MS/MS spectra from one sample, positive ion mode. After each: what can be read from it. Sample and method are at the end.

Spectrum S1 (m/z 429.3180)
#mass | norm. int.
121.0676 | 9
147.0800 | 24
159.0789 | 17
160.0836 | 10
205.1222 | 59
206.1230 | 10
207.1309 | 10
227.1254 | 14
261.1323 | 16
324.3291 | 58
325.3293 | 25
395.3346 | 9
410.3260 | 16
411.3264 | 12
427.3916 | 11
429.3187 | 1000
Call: The ion is C22H46NaO6+. Another ion of the same compound would help confirm this. Retention time: 6.4 min.

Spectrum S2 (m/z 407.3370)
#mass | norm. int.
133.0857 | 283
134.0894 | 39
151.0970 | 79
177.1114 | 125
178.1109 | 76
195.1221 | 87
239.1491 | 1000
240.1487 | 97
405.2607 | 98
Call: Tentatively Laureth-5, CCCCCCCCCCCCOCCOCCOCCOCCOCCO or a related isomer (C22H46O6, [M+H]+). Class: Organooxygen compounds. (p = 0.57). Retention time: 6.5 min.
Peak assignments: m/z 239.1491 C10H23O6+ loss of C12H24 | m/z 195.1221 C8H19O5+ | m/z 151.0970 C6H15O4+
Chance of each structure for C22H46O6 [M+H]+: Laureth-5, CCCCCCCCCCCCOCCOCCOCCOCCOCCO, p=0.23 | CCCCCCCCCCC(C)OCCOCCOCCOCCOCCO, p=0.22 | not listed, p=0.55

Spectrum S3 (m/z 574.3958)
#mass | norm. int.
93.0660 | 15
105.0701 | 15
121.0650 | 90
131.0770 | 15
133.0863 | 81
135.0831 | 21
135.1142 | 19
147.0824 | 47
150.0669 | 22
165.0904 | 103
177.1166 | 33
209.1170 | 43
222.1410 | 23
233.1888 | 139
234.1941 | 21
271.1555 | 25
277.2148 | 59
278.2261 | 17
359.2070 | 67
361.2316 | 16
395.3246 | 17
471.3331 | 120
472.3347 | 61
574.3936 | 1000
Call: Ion formula probably C30H56NO9+. (p = 0.54). Retention time: 6.5 min.
Peak assignments: m/z 574.3936 C30H56NO9+ (precursor) | m/z 471.3331 C26H47O7+ loss of C4H9NO2 | m/z 359.2070 C18H31O7+ | m/z 277.2148 C18H29O2+ | m/z 271.1555 C14H23O5+ | m/z 233.1888 C16H25O+ | m/z 222.1410 C17H18+• | m/z 209.1170 C12H17O3+ | m/z 165.0904 C10H13O2+ | m/z 150.0669 C9H10O2+• | m/z 133.0863 C6H13O3+ | m/z 121.0650 C8H9O+ | m/z 105.0701 C8H9+
Chance of each structure for C30H52O9 [M+NH4]+: CCCCCCCCc1ccc(OCCOCCOCCOCCOCCOCCOCCC(=O)OC)cc1, p=0.18 | not listed, p=0.82

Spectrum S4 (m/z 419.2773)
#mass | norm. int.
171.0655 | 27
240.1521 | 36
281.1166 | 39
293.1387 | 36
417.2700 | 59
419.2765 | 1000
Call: Ion formula probably C23H40NaO5+. This scan alone may not settle the call. Retention time: 6.5 min.

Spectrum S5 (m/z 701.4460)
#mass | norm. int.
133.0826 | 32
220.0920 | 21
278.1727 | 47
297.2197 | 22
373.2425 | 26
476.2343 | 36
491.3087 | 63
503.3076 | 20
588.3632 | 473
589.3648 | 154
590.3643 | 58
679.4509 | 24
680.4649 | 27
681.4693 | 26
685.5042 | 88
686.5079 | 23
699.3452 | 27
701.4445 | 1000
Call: Ion formula probably C36H62N4NaO8+. Class: Peptidomimetics. (p = 0.79). Retention time: 6.8 min.
Peak assignments: m/z 701.4445 C36H62N4NaO8+ (precursor) | m/z 590.3643 C31H53NNaO8+ loss of C5H9N3 | m/z 476.2343 C22H35N3NaO7+ | m/z 220.0920 C7H14N3O5+
Chance of each structure for C36H62N4O8 [M+Na]+: Veraguamide J, CCCCCC1OC(=O)C(C(C)C)N(C)C(=O)C2CCCN2C(=O)C(C(C)C)OC(=O)C(C(C)C)N(C)C(=O)C(C(C)C)NC(=O)C1C, p=0.41 | CCCCCC1OC(=O)C(C(C)C)NC(=O)C2CCCN2C(=O)C(C(C)CC)OC(=O)C(C(C)C)N(C)C(=O)C(C(C)C)NC(=O)C1C (in silico), p=0.04 | CCCCCC1OC(=O)C(C(C)C)N(C)C(=O)C2CCCN2C(=O)C(C(C)CC)OC(=O)C(C(C)C)NC(=O)C(C(C)C)NC(=O)C1C (in silico), p=0.03 | not listed, p=0.52

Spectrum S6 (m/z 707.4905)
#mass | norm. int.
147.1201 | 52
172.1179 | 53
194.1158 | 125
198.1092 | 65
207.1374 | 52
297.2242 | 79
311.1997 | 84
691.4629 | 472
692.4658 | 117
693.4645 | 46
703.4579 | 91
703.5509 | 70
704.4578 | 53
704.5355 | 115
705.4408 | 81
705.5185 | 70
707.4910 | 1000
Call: Ion formula probably C35H72NaO12+. Another ion of the same compound would help confirm this. Retention time: 6.8 min.

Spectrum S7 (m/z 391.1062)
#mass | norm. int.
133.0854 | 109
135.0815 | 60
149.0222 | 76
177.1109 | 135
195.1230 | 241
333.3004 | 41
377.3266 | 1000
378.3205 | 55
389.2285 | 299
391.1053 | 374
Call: The ion is C21H21NaO4P+. Another ion of the same compound would help confirm this. Much of the strong signal is not assigned to this ion. Retention time: 6.9 min.

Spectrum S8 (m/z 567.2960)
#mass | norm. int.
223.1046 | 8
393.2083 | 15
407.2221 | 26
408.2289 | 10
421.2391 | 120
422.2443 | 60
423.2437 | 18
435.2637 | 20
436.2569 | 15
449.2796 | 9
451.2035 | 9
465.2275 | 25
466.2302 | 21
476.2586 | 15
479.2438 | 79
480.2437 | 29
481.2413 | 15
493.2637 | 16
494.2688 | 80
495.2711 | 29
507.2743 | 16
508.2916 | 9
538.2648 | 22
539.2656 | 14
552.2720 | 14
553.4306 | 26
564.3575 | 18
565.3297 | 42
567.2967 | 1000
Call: Likely formula C34H38N4O4 ([M+H]+, ion C34H39N4O4+). Class: Tetrapyrroles and derivatives. (p = 0.85). Retention time: 6.6 min.
Peak assignments: m/z 567.2967 C34H39N4O4+ (precursor) | m/z 552.2720 C33H36N4O4+• | m/z 539.2656 C32H35N4O4+ loss of C2H4 | m/z 507.2743 C32H35N4O2+ loss of C2H4O2 | m/z 494.2688 C33H36NO3+ loss of CH3N3O | m/z 493.2637 C33H35NO3+• | m/z 481.2413 C33H29N4+ loss of CH10O4 | m/z 479.2438 C30H31N4O2+ loss of C4H8O2 | m/z 476.2586 C33H34NO2+ loss of CH5N3O2 | m/z 466.2302 C33H28N3+ loss of CH11NO4 | m/z 465.2275 C29H29N4O2+ loss of C5H10O2 | m/z 436.2569 C26H34N3O3+ loss of C8H5NO | m/z 435.2637 C27H35N2O3+ loss of C7H4N2O | m/z 421.2391 C28H29N4+ loss of C6H10O4 | m/z 408.2289 C24H30N3O3+ loss of C10H9NO

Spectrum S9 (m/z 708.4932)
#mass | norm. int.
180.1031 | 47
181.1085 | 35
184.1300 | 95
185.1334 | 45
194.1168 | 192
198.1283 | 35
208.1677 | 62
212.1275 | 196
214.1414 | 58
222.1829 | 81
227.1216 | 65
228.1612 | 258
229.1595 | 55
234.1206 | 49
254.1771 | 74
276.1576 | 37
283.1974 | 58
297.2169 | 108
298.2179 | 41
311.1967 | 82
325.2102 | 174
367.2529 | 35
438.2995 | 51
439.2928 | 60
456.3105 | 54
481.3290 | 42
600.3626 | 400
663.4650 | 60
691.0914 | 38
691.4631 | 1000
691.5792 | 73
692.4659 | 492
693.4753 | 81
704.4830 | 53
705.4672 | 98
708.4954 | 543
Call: Ion formula probably C37H66N5O8+. Another ion of the same compound would help confirm this. (p = 0.78). Retention time: 6.7 min.
Peak assignments: m/z 708.4954 C37H66N5O8+ (precursor) | m/z 691.4631 C37H63N4O8+ loss of NH3 | m/z 663.4650 C36H63N4O7+ loss of CH3NO | m/z 481.3290 C26H45N2O6+ | m/z 456.3105 C28H42NO4+ | m/z 439.2928 C22H39N4O5+ | m/z 311.1967 C16H27N2O4+ | m/z 297.2169 C16H29N2O3+ | m/z 283.1974 C10H27N4O5+ | m/z 234.1206 C7H16N5O4+ | m/z 229.1595 C16H21O+ | m/z 228.1612 C15H20N2+• | m/z 212.1275 C11H18NO3+ | m/z 194.1168 C11H16NO2+

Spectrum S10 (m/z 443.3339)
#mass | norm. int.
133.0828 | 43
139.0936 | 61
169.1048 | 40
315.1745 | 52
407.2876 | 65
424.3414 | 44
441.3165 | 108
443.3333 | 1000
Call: The ion is C23H48NaO6+. Another ion of the same compound would help confirm this. Retention time: 6.5 min.

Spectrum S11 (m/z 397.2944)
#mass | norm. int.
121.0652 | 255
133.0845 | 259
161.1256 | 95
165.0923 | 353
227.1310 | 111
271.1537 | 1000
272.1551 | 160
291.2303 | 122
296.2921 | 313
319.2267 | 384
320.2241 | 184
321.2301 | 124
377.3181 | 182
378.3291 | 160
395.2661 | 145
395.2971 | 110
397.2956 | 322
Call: Ion formula probably C23H41O5+. Retention time: 6.4 min.

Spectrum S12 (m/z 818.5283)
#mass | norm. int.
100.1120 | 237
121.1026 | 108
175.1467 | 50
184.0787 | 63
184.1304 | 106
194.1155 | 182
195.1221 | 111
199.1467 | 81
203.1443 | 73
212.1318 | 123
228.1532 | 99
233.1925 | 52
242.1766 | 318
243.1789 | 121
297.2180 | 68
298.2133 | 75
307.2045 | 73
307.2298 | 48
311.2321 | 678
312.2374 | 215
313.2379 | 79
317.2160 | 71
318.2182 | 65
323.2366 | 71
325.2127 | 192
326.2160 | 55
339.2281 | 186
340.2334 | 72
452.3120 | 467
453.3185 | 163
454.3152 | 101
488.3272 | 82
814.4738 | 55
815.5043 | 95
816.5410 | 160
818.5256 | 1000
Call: Likely formula C43H71N5O10 ([M+H]+, ion C43H72N5O10+). Another ion of the same compound would help confirm this. (p = 0.88). Retention time: 7.0 min.
Peak assignments: m/z 818.5256 C43H72N5O10+ (precursor) | m/z 488.3272 C19H46N5O9+ | m/z 452.3120 C24H42N3O5+ | m/z 339.2281 C18H31N2O4+ | m/z 325.2127 C17H29N2O4+ | m/z 323.2366 C23H31O+ | m/z 318.2182 C18H28N3O2+ | m/z 317.2160 C14H29N4O4+ | m/z 311.2321 C17H31N2O3+ | m/z 307.2045 C22H27O+ | m/z 298.2133 C15H28N3O3+ | m/z 297.2180 C16H29N2O3+ | m/z 242.1766 C13H24NO3+ | m/z 212.1318 C14H16N2+• | m/z 203.1443 C14H19O+ | m/z 199.1467 C15H19+ | m/z 195.1221 C8H19O5+ | m/z 100.1120 C6H14N+

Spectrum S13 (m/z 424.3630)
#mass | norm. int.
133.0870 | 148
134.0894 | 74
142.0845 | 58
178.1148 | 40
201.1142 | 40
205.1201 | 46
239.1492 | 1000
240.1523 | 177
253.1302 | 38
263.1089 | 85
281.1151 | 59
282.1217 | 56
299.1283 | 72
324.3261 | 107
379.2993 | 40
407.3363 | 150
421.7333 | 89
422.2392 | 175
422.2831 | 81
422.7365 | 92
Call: Likely Laureth-5, CCCCCCCCCCCCOCCOCCOCCOCCOCCO or a close isomer (C22H46O6, [M+NH4]+). Class: Organooxygen compounds. This scan alone may not settle the call. (p = 0.72). Retention time: 6.5 min.
Peak assignments: m/z 407.3363 C22H47O6+ loss of NH3 | m/z 324.3261 C21H42NO+ loss of CH8O5 | m/z 239.1492 C10H23O6+ loss of C12H27N
Chance of each structure for C22H46O6 [M+NH4]+: Laureth-5, CCCCCCCCCCCCOCCOCCOCCOCCOCCO, p=0.40 | CCCCCCCCCCC(C)OCCOCCOCCOCCOCCO, p=0.15 | CCCCCCCCCC(CC)OCCOCCOCCOCCOCCO, p=0.04 | CCCCCCCC(CCCC)OCCOCCOCCOCCOCCO, p=0.03 | not listed, p=0.38

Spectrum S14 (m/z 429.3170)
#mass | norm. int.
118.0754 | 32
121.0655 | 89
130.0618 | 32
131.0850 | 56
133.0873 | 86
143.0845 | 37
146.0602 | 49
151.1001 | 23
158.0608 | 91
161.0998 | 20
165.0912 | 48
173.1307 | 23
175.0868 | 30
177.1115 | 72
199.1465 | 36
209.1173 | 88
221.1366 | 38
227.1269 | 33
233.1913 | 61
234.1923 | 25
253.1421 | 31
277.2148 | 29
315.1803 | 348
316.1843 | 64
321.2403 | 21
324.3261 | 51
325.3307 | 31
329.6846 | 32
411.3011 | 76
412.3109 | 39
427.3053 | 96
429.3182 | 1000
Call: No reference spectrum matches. No formula scored well. Small ions: 131.0850 C10H11+, 121.0655 C8H9O+. Retention time: 6.6 min.

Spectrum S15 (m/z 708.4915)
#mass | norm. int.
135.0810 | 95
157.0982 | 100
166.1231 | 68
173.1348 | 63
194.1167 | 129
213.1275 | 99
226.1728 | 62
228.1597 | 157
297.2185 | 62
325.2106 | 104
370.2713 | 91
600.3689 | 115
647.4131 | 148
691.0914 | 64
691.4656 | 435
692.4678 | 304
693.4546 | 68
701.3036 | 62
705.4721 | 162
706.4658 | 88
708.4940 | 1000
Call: Ion formula probably C37H66N5O8+. Another ion of the same compound would help confirm this. (p = 0.88). Retention time: 6.6 min.
Peak assignments: m/z 708.4940 C37H66N5O8+ (precursor) | m/z 692.4678 C37H64N4O8+• | m/z 691.4656 C37H63N4O8+ loss of NH3 | m/z 647.4131 C35H57N3O8+• | m/z 297.2185 C16H29N2O3+ | m/z 228.1597 C12H22NO3+ | m/z 226.1728 C17H22+• | m/z 213.1275 C15H17O+ | m/z 194.1167 C11H16NO2+ | m/z 166.1231 C10H16NO+ | m/z 135.0810 C9H11O+

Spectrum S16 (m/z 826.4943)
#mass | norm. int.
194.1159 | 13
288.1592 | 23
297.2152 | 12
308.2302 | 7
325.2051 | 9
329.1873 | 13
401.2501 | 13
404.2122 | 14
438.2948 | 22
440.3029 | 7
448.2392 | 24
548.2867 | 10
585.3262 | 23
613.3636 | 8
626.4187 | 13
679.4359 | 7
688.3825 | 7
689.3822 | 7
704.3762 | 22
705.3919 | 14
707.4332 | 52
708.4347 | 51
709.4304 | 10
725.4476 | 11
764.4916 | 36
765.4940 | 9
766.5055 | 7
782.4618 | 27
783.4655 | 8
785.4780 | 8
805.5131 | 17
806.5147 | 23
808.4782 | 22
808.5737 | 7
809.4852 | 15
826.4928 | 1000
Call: Likely formula C42H69N5O10 ([M+Na]+, ion C42H69N5NaO10+). Class: Peptidomimetics. Another ion of the same compound would help confirm this. (p = 0.88). Retention time: 6.5 min.
Peak assignments: m/z 826.4928 C42H69N5NaO10+ (precursor) | m/z 809.4852 C42H68N5NaO9+• | m/z 808.4782 C42H67N5NaO9+ loss of H2O | m/z 785.4780 C41H68N3NaO10+• | m/z 782.4618 C40H65N5NaO9+ loss of C2H4O | m/z 764.4916 C41H67N5NaO7+ loss of CH2O3 | m/z 689.3822 C34H56N3NaO10+• | m/z 613.3636 C29H54N2NaO10+ | m/z 325.2051 C21H27NO2+• | m/z 288.1592 C17H22NO3+ | m/z 194.1159 C9H17NNaO2+

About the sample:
Organism: Cyanobacteria
Instrument: maXis
Data set: Cyanobacteria Plate 32 33 34
